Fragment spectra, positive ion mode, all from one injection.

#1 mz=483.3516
Large (over 30%): 117.090 [C6H13O2+] 59.049 [C3H7O+] | Medium (5 to 30%): 465.224 408.892 241.079 200.152 175.133 [C9H19O3+] 175.112 157.101 [C12H13+] 149.991 145.100 [C11H13+] 145.050 142.004 127.039 [C6H7O3+] 123.080 [C8H11O+] 123.055 109.065 [C7H9O+] 107.085 [C8H11+] 81.069 [C6H9+] 72.888 68.032 62.045 61.959
What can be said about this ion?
[M+H]+ of C24H50O9, probably PPG (8), CC(O)COC(C)COC(C)COC(C)COC(C)COC(C)COC(C)COC(C)CO. Likely class: Organooxygen compounds. It comes off at 427 s.
Possible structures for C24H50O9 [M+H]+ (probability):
- PPG (8), CC(O)COC(C)COC(C)COC(C)COC(C)COC(C)COC(C)COC(C)CO: 0.77
- CC(O)COC(C)COC(C)COC(C)COCC(C)OCC(C)OCC(C)OCC(C)O: 0.17
- none of these: 0.06

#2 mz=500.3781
Large (over 30%): 175.132 [C9H19O3+] 117.090 [C6H13O2+] 59.049 [C3H7O+] | Medium (5 to 30%): 480.999 233.172 231.156 212.126 | Small (up to 5%): 412.173 391.267 348.715 319.211 295.888 186.126 149.188 121.977 115.075 [C6H11O2+] 99.080 77.049 68.976 64.076 56.952
Which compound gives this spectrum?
[M+NH4]+ of C24H50O9; best candidate, uncertain: PPG (8), CC(O)COC(C)COC(C)COC(C)COC(C)COC(C)COC(C)COC(C)CO. It comes off at 427 s.
Possible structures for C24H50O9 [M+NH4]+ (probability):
- PPG (8), CC(O)COC(C)COC(C)COC(C)COC(C)COC(C)COC(C)COC(C)CO: 0.69
- CC(O)COC(C)COC(C)COC(C)COCC(C)OCC(C)OCC(C)OCC(C)O: 0.06
- none of these: 0.25

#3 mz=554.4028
Large (over 30%): 554.401 [precursor] 536.392 [C31H54NO6+ loss of H2O] 518.382 [C31H52NO5+ loss of 2 H2O] 312.215 [C17H30NO4+] | Medium (5 to 30%): 500.370 [C31H50NO4+ loss of 3 H2O] 480.363 [C28H50NO5+ loss of C3H6O2] 462.357 444.341 294.205 [C17H28NO3+] 284.223 156.101 [C8H14NO2+] | Small (up to 5%): 474.260 468.410 413.228 324.330 238.181 215.846 170.083 121.047 65.009
Which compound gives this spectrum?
C31H56NO7+; most likely C31H55NO7 as [M+H]+. No structure assigned. It comes off at 435 s.

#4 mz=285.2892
Large (over 30%): 285.289 [precursor] 240.231 [C15H30NO+ loss of C2H7N] | Medium (5 to 30%): 241.234
Identity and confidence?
C17H37N2O+; most likely C17H36N2O as [M+H]+. No structure assigned. It comes off at 445 s.
Possible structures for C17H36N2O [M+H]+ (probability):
- N-[3-(Dimethylamino)propyl]dodecanamide, CCCCCCCCCCCC(=O)NCCCN(C)C: 0.40
- N-[2-(dimethylamino)ethyl]tridecanamide, CCCCCCCCCCCCC(=O)NCCN(C)C: 0.07
- N-[3-(ethylamino)propyl]dodecanamide, CCCCCCCCCCCC(=O)NCCCNCC: 0.05
- none of these: 0.48

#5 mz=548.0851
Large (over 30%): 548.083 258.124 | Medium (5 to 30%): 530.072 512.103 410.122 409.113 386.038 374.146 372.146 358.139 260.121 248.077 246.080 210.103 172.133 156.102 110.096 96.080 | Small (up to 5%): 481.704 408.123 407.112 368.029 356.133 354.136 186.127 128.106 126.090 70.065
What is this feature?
Losses from the precursor: H2O to 530.072. Fragments with one fitting formula: 172.133 C9H18NO2+, 128.106 C7H14NO+, 126.090 C7H12NO+, 110.096 C7H12N+, 96.080 C6H10N+, 70.065 C4H8N+. No confident formula. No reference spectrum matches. It comes off at 458 s.

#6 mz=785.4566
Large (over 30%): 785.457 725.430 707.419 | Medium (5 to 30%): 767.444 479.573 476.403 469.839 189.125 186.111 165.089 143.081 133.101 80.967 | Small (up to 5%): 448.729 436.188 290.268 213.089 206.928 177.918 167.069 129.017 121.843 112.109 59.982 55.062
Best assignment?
Losses from the precursor: H2O to 767.444. Fragments with one fitting formula: 133.101 C10H13+, 129.017 C5H5O4+. No confident formula. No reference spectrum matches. It comes off at 469 s.

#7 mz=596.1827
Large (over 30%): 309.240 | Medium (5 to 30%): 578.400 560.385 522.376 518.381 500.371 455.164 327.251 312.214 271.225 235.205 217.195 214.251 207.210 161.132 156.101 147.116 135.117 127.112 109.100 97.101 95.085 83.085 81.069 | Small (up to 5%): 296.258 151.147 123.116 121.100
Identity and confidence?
Losses from the precursor: C2H8NO4P to 455.164. Fragments with one fitting formula: 161.132 C12H17+, 156.101 C8H14NO2+, 147.116 C11H15+, 135.117 C10H15+, 127.112 C8H15O+, 109.100 C8H13+, 97.101 C7H13+, 95.085 C7H11+, 83.085 C6H11+, 81.069 C6H9+. No confident formula. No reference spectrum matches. It comes off at 478 s.

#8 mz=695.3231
Large (over 30%): 695.320 [precursor] 533.269 [C27H42NaO9+] | Medium (5 to 30%): 534.272 365.103 [C12H22NaO11+] | Small (up to 5%): 421.130 347.092 [C12H20NaO10+]
What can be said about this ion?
Tentative composition C33H52NaO14+. It comes off at 482 s.

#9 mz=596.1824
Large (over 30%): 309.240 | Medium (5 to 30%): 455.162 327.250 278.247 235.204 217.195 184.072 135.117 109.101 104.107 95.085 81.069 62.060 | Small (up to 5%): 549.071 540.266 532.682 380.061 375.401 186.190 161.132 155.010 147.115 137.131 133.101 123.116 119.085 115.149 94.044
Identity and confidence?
Losses from the precursor: C2H8NO4P to 455.162. Fragments with one fitting formula: 109.101 C8H13+, 104.107 C5H14NO+, 95.085 C7H11+, 81.069 C6H9+, 62.060 C2H8NO+. No confident formula. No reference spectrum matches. It comes off at 487 s.

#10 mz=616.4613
Large (over 30%): 175.132 [C9H19O3+] 117.090 [C6H13O2+] 59.049 [C3H7O+] | Medium (5 to 30%): 488.357 470.346 236.147 [C10H22NO5+] 233.173 [C12H25O4+] 115.075 [C6H11O2+] 99.079 [C6H11O+] | Small (up to 5%): 101.095 57.033 [C3H5O+]
Identity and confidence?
[M+NH4]+ of C30H62O11, probably PPG (10), CC(O)COC(C)COC(C)COC(C)COC(C)COC(C)COC(C)COC(C)COC(C)COC(C)CO. Likely class: Organooxygen compounds. It comes off at 498 s.
Possible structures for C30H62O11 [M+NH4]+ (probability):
- PPG (10), CC(O)COC(C)COC(C)COC(C)COC(C)COC(C)COC(C)COC(C)COC(C)COC(C)CO: 0.87
- CC(O)COC(C)COC(C)COC(C)COC(C)COCC(C)OCC(C)OCC(C)OCC(C)OCC(C)O: 0.04
- none of these: 0.09

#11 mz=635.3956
Large (over 30%): 635.392 [precursor] | Medium (5 to 30%): 563.372 [C27H56NaO10+ loss of C3H4O2] | Small (up to 5%): 564.376 507.384 191.142
What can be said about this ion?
Tentative composition C30H60NaO12+. This ion alone may not settle the call. It comes off at 501 s.

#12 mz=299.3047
Large (over 30%): 299.304 [precursor] 268.262 [C17H34NO+ loss of CH5N] | Medium (5 to 30%): 282.278 [C18H36NO+ loss of NH3] 269.265
Best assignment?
[M+H]+ of C18H38N2O; a weak lead is N-[3-(methylamino)propyl]tetradecanamide, CCCCCCCCCCCCCC(=O)NCCCNC or something close to it. It comes off at 501 s.
Possible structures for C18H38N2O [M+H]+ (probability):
- N-[3-(methylamino)propyl]tetradecanamide, CCCCCCCCCCCCCC(=O)NCCCNC: 0.50
- none of these: 0.50

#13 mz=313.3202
Large (over 30%): 313.320 [precursor] 268.262 [C17H34NO+ loss of C2H7N] | Medium (5 to 30%): 269.265
Which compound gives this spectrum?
[M+H]+ of C19H40N2O; a weak lead is N-[3-(dimethylamino)propyl]tetradecanamide, CCCCCCCCCCCCCC(=O)NCCCN(C)C or something close to it. It comes off at 505 s.
Possible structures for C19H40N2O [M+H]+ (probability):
- N-[3-(dimethylamino)propyl]tetradecanamide, CCCCCCCCCCCCCC(=O)NCCCN(C)C: 0.68
- none of these: 0.32

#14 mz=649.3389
Large (over 30%): 649.335 [precursor] | Medium (5 to 30%): 577.352 487.285 [C23H44NaO9+] | Small (up to 5%): 578.356 522.268 521.262 505.327 488.287 347.091
Identity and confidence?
Tentative composition C29H54NaO14+. It comes off at 512 s.

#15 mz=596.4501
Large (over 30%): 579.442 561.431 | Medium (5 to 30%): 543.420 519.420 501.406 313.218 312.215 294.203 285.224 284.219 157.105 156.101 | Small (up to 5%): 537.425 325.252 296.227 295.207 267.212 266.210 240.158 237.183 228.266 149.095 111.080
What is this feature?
Tentative composition C34H62NO7+. Much of the strong signal is not assigned to this ion. It comes off at 516 s.

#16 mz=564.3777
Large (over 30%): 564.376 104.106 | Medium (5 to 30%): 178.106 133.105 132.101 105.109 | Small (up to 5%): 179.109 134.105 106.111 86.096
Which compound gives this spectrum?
Fragments with one fitting formula: 132.101 C6H14NO2+, 104.106 C5H14NO+. Commonly read as 104.106 (choline), though other structures fit. Candidate ion formulas, none certain: C34H50N3O4+ (59% of fragment height). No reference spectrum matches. It comes off at 533 s.

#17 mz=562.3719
Large (over 30%): 562.370 [precursor] 132.101 [C6H14NO2+] 104.106 [C5H14NO+] | Medium (5 to 30%): 178.106 [C7H16NO4+] 105.109 | Small (up to 5%): 86.096
Best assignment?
[M+H]+ of C32H51NO7; a weak lead is LDGCC 22:6, CCC=CCC=CCC=CCC=CCC=CCC=CCCC(=O)OCC(O)COC(OCC[N+](C)(C)C)C(=O)[O-] or something close to it. It comes off at 534 s.
Possible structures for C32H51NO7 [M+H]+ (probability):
- LDGCC 22:6, CCC=CCC=CCC=CCC=CCC=CCC=CCCC(=O)OCC(O)COC(OCC[N+](C)(C)C)C(=O)[O-]: 0.66
- CCC=CCC=CCC=CCC=CCC=CCC=CCCC(=O)OC(CO)COC(OCC[N+](C)(C)C)C(=O)[O-] (in silico): 0.03
- none of these: 0.31

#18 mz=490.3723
Large (over 30%): 490.372 [precursor] 104.106 [C5H14NO+] | Medium (5 to 30%): 178.106 [C7H16NO4+] 132.101 [C6H14NO2+]
Best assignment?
[M+H]+ of C26H51NO7; probably LDGCC 16:0, CCCCCCCCCCCCCCCC(=O)OCC(O)COC(OCC[N+](C)(C)C)C(=O)[O-] or a near isomer. It comes off at 545 s.
Possible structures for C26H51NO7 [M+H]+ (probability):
- LDGCC 16:0, CCCCCCCCCCCCCCCC(=O)OCC(O)COC(OCC[N+](C)(C)C)C(=O)[O-]: 0.83
- none of these: 0.17

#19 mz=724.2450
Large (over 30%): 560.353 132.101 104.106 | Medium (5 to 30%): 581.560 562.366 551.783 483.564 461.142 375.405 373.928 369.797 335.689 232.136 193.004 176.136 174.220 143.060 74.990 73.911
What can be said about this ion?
Fragments with one fitting formula: 132.101 C6H14NO2+, 104.106 C5H14NO+. Commonly read as 104.106 (choline), though other structures fit. No confident formula. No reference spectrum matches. It comes off at 547 s.

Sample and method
Source given for the study: environmental samples
Instrument: LTQ Orbitrap Elite
Study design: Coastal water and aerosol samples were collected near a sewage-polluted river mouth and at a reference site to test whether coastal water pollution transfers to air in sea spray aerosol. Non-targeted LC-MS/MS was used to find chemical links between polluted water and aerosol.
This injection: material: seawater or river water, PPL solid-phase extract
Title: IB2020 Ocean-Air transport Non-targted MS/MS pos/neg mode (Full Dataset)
